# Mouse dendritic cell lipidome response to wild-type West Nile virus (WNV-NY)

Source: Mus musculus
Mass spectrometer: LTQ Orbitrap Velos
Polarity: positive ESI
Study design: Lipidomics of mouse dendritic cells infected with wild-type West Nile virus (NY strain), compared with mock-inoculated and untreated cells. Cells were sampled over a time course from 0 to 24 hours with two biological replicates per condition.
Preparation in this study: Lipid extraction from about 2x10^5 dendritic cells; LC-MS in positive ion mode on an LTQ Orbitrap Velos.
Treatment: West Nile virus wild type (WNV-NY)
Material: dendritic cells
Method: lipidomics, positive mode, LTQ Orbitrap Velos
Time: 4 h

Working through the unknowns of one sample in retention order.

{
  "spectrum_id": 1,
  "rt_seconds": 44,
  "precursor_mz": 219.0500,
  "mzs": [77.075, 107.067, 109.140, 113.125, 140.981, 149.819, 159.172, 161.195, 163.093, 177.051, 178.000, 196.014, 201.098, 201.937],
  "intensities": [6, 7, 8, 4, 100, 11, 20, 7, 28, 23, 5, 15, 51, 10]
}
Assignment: Ion formula C12H11O2S+; adduct and structure open. This scan alone may not settle the call. Some main peaks are unassigned, so the spectrum may be mixed.

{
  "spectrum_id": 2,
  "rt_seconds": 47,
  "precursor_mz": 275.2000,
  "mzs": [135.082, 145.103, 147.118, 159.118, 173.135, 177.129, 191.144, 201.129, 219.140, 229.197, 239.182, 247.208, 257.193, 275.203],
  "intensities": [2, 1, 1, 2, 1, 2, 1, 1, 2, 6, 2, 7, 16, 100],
  "label": ["C9H11O+", "C11H13+", "C11H15+", "C12H15+", "C13H17+", "C12H17O+ (loss of C6H10O)", "C13H19O+ (loss of C5H8O)", "C14H17O+ (loss of C4H10O)", "C14H19O2+ (loss of C4H8)", "C17H25+ (loss of CH2O2)", "C18H23+ (loss of 2 H2O)", "C17H27O+ (loss of CO)", "C18H25O+ (loss of H2O)", "C18H27O2+ (precursor)"]
}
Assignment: Ion formula probably C18H27O2+. (p = 0.80).
Possible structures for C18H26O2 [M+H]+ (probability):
- 10% Nandrolone, CC12CCC3C4CCC(=O)C=C4CCC3C1CCC2O
- 7% CC12CCC3C4=CC(=O)CCC4CCC3C1CCC2O
- 83% something else

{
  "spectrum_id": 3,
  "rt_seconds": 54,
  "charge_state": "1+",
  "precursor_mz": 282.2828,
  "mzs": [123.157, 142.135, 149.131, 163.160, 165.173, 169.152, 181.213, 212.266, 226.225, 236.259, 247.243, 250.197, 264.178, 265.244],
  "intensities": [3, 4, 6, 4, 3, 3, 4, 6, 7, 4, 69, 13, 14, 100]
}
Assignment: Ion formula C18H36NO+; adduct and structure open. This scan alone may not settle the call. Some main peaks are unassigned, so the spectrum may be mixed.

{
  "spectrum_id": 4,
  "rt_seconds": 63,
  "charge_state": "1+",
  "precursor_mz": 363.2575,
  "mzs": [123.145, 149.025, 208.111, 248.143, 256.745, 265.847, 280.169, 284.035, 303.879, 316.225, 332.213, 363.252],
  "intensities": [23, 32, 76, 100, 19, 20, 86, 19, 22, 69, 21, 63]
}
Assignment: Tentative formulas, best first: C22H35O4+, score 0.11. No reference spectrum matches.

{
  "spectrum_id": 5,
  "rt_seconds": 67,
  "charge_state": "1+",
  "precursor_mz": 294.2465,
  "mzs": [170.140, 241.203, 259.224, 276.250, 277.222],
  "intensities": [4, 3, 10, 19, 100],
  "label": ["", "", "", "", "C18H29O2+ (loss of NH3)"]
}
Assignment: Ion formula C18H32NO2+; adduct and structure open. This scan alone may not settle the call. (p = 0.97)

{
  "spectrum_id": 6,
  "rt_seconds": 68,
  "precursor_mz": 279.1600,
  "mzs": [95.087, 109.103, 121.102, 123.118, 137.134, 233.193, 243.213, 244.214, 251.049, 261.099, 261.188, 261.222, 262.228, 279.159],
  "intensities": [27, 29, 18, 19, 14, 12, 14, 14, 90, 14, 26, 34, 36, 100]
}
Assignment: Ion formula C16H23O4+; adduct and structure open. This scan alone may not settle the call.

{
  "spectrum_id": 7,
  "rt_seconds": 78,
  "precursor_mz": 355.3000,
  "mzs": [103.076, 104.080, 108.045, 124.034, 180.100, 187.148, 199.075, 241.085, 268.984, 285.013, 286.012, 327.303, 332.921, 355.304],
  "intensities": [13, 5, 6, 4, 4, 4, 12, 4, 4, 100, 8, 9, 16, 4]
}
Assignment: Likely siloxane background ion. (p = 0.95)

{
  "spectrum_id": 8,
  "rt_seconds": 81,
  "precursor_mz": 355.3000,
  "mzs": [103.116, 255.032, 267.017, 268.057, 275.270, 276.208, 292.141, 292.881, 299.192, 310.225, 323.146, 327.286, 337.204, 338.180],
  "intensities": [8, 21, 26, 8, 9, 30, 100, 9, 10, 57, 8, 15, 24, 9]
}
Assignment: Likely siloxane background ion. This scan alone may not settle the call. (p = 0.93)

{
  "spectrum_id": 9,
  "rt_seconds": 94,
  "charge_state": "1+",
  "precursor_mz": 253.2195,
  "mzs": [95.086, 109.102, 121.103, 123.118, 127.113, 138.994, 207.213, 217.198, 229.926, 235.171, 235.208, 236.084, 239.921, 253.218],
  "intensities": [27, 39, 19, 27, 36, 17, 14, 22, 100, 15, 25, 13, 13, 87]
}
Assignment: Mass differences fit H2O to 235.208, 2 H2O to 217.198, CH2O2 to 207.213. No confident formula. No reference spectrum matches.

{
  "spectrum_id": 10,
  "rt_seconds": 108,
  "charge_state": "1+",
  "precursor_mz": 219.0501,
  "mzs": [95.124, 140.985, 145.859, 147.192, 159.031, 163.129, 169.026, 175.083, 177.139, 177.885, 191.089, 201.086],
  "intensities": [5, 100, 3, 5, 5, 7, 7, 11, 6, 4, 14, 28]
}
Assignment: Ion formula C12H11O2S+; adduct and structure open. This scan alone may not settle the call. Some main peaks are unassigned, so the spectrum may be mixed.

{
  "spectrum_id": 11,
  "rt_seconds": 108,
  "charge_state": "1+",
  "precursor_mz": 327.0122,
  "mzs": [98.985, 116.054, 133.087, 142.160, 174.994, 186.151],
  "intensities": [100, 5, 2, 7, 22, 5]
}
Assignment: C9H19Cl3O4P+; most likely C9H18Cl3O4P as [M+H]+. No structure assigned. Class: Organic phosphoric acids and derivatives. (p = 0.74).
Possible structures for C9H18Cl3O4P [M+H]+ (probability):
- 9% Tris(1-chloro-2-propyl)phosphate, CC(CCl)OP(=O)(OC(C)CCl)OC(C)CCl
- 4% Tris(2-chloropropyl) phosphate, CC(Cl)COP(=O)(OCC(C)Cl)OCC(C)Cl
- 3% Tris(3-chloropropyl) phosphate, O=P(OCCCCl)(OCCCCl)OCCCCl
- 84% something else

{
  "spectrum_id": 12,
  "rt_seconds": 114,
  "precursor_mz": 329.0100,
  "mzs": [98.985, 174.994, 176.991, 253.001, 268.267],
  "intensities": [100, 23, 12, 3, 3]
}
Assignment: Ion formula probably C9H19Cl3O4P+. The selected precursor is its M+2 isotope peak. (p = 0.55)

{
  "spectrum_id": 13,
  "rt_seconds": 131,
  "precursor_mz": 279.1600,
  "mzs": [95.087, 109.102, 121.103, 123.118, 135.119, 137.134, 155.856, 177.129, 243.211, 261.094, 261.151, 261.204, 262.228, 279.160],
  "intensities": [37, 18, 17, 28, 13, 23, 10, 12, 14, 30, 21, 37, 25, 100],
  "label": ["C7H11+", "C8H13+", "C9H13+", "C9H15+", "C10H15+", "C10H17+", "", "C12H17O+", "", "", "C16H21O3+ (loss of H2O)", "", "", "C16H23O4+ (precursor)"]
}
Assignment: C16H23O4+; most likely C16H22O4 as [M+H]+. No structure assigned. This scan alone may not settle the call. (p = 0.85)

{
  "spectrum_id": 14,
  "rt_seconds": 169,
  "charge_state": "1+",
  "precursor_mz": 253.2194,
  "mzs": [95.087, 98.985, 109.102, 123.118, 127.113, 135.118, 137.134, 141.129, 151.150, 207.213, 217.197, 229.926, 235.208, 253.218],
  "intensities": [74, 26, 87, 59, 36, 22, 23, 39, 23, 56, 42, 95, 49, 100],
  "label": ["C7H11+", "", "C8H13+", "C9H15+", "C8H15O+", "C10H15+", "C10H17+", "C9H17O+", "C11H19+", "C15H27+ (loss of CH2O2)", "C16H25+ (loss of 2 H2O)", "", "C16H27O+ (loss of H2O)", "C16H29O2+ (precursor)"]
}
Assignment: Ion formula probably C16H29O2+. (p = 0.56)

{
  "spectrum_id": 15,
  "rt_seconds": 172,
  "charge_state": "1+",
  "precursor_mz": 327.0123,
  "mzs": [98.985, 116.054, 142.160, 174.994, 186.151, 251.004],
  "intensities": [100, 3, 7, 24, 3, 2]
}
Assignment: Ion formula probably C9H19Cl3O4P+. (p = 0.80).
Possible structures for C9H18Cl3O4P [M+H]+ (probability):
- 38% Tris(2-chloropropyl) phosphate, CC(Cl)COP(=O)(OCC(C)Cl)OCC(C)Cl
- 17% Tris(1-chloro-2-propyl)phosphate, CC(CCl)OP(=O)(OC(C)CCl)OC(C)CCl
- 6% bis(1-chloropropan-2-yl) 2-chloropropyl phosphate, CC(Cl)COP(=O)(OC(C)CCl)OC(C)CCl
- 4% 1-chloropropan-2-yl bis(2-chloropropyl) phosphate, CC(Cl)COP(=O)(OCC(C)Cl)OC(C)CCl
- 4% Tris(3-chloropropyl) phosphate, O=P(OCCCCl)(OCCCCl)OCCCCl
- 31% something else

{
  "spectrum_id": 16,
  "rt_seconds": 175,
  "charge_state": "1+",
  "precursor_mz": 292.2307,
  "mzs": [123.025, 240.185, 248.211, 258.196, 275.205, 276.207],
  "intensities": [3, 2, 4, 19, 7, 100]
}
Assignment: Ion formula C18H30NO2+; adduct and structure open. This scan alone may not settle the call.

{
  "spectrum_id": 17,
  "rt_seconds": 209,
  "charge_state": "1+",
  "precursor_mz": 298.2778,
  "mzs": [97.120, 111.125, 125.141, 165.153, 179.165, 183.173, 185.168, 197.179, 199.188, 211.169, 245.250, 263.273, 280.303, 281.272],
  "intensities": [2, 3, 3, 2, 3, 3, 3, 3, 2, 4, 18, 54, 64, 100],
  "label": ["", "", "", "", "", "", "", "", "", "", "C15H33O2+ (loss of C3H3N)", "", "", ""]
}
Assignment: Ion formula probably C18H36NO2+. (p = 0.59)

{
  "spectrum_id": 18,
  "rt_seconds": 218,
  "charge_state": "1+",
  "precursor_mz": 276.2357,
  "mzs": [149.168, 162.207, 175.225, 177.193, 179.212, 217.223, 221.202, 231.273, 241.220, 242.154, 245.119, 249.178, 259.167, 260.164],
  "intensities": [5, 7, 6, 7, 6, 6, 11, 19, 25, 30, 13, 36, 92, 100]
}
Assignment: Ion formula probably C18H30NO+. This scan alone may not settle the call. Some main peaks are unassigned, so the spectrum may be mixed.

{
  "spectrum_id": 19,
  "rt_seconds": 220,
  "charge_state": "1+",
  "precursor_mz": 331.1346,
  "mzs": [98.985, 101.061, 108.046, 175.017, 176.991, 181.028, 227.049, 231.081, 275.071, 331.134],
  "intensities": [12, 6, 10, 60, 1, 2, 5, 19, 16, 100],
  "label": ["H4O4P+", "C5H9O2+", "", "C6H8O4P+", "", "", "C10H12O4P+", "C10H16O4P+", "C11H16O6P+ (loss of C4H8)", "C15H24O6P+ (precursor)"]
}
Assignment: Ion formula probably C15H24O6P+. (p = 0.50).
Possible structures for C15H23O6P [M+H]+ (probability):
- 15% CCCCOP(=O)(OCC1(CO)COC1)Oc1ccccc1 (in silico)
- 85% something else

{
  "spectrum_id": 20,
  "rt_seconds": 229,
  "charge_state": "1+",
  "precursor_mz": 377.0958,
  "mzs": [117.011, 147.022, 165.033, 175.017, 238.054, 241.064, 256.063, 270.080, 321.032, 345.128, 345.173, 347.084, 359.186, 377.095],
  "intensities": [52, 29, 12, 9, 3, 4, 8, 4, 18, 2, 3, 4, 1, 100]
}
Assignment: Likely calcium adduct ion: CaC17H21O7+. (p = 0.78)

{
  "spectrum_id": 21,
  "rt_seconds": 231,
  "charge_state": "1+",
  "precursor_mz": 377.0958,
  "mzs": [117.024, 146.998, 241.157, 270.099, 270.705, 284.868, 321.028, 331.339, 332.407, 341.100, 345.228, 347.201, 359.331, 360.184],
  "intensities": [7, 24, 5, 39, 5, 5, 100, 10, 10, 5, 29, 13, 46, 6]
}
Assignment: Likely calcium adduct ion: CaC17H21O7+. This scan alone may not settle the call. (p = 0.75)

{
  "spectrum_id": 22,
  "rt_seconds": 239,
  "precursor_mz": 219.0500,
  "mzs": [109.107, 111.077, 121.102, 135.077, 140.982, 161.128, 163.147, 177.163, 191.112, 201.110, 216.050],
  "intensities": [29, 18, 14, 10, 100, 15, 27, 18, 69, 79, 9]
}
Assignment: Ion formula C12H11O2S+; adduct and structure open. This scan alone may not settle the call. Some main peaks are unassigned, so the spectrum may be mixed.

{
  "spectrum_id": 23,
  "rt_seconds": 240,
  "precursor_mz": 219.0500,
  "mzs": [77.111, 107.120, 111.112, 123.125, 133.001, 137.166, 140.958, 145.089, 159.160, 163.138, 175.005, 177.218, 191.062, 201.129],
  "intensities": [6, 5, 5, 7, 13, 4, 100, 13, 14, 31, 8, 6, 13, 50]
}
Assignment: Ion formula C12H11O2S+; adduct and structure open. This scan alone may not settle the call. Some main peaks are unassigned, so the spectrum may be mixed.

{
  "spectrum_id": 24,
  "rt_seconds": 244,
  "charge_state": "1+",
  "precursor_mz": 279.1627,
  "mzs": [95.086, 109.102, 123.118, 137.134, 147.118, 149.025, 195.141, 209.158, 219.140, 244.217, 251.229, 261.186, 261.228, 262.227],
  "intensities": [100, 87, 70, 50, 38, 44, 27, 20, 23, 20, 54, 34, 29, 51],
  "label": ["C7H11+", "C8H13+", "C9H15+", "C10H17+", "C11H15+", "C8H5O3+", "C12H19O2+ (loss of C4H4O2)", "C13H21O2+ (loss of C3H2O2)", "C14H19O2+ (loss of C2H4O2)", "", "", "", "", ""]
}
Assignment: Ion formula probably C16H23O4+. This scan alone may not settle the call. (p = 0.71)

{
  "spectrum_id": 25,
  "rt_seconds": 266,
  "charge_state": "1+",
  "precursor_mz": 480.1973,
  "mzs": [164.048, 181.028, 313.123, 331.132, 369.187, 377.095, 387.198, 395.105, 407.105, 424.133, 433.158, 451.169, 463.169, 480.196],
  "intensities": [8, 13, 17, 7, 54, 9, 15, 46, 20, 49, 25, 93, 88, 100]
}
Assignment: Mass differences fit NH3 to 463.169, C4H8 to 424.133. Tentative formulas, best first: C29H26N3O4+, score 0.18. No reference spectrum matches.

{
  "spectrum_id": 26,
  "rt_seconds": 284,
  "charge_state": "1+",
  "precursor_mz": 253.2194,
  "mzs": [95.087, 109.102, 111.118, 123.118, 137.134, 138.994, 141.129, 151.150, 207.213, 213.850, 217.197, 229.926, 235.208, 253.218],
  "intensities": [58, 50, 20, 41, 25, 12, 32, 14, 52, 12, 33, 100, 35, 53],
  "label": ["C7H11+", "C8H13+", "C8H15+", "C9H15+", "C10H17+", "", "C9H17O+", "C11H19+", "C15H27+ (loss of CH2O2)", "", "C16H25+ (loss of 2 H2O)", "", "C16H27O+ (loss of H2O)", "C16H29O2+ (precursor)"]
}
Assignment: Ion formula probably C16H29O2+. (p = 0.56)

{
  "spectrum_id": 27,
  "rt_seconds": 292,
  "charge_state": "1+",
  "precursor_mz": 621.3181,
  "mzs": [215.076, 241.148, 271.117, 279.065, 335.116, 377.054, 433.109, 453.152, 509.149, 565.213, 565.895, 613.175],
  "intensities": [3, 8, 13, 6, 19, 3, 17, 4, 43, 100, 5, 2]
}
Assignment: Ion formula C33H51O7P2+; adduct and structure open. This scan alone may not settle the call. Some main peaks are unassigned, so the spectrum may be mixed.

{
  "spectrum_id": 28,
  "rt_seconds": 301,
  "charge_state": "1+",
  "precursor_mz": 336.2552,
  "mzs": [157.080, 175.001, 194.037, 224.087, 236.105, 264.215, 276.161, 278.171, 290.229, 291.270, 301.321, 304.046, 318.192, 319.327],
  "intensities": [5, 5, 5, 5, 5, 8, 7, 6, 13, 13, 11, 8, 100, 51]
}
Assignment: Ion formula probably C20H34NO3+. Some main peaks are unassigned, so the spectrum may be mixed.

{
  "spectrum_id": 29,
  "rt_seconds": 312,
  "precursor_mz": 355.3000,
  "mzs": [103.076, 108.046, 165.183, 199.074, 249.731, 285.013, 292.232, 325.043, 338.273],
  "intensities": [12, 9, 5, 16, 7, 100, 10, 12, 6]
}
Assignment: Likely siloxane background ion. (p = 0.95)
